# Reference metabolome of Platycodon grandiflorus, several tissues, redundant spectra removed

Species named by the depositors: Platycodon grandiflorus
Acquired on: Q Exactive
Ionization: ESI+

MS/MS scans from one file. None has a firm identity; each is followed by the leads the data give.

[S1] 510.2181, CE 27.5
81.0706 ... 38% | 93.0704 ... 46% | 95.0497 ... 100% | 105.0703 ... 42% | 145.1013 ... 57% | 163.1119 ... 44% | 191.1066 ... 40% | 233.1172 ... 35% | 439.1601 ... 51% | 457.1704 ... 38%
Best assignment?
Assigned ions: 439.1601 C21H27O10+, 145.1013 C11H13+, 95.0497 C6H7O+. Likely formula C21H32O13 ([M+NH4]+, ion C21H36NO13+). Confidence 0.85.

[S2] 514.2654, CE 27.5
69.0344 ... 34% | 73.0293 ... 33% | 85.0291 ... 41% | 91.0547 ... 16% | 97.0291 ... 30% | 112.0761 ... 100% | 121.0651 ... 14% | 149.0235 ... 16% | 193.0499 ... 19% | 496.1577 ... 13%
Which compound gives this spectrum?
Peaks explained: 193.0499 C10H9O4+, 112.0761 C6H10NO+, 97.0291 C5H5O2+, 85.0291 C4H5O2+, 73.0293 C3H5O2+, 69.0344 C4H5O+. Best ion formula, uncertain: C25H40NO10+. Confidence 0.78.

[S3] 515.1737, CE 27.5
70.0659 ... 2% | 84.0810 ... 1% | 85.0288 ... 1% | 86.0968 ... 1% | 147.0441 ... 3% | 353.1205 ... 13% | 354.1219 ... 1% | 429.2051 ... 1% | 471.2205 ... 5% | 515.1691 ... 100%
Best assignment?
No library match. No formula scored well. Precursor loses C6H10O5 to 353.1205. Small ions: 86.0968 C5H12N+, 85.0288 C4H5O2+, 84.0810 C5H10N+.
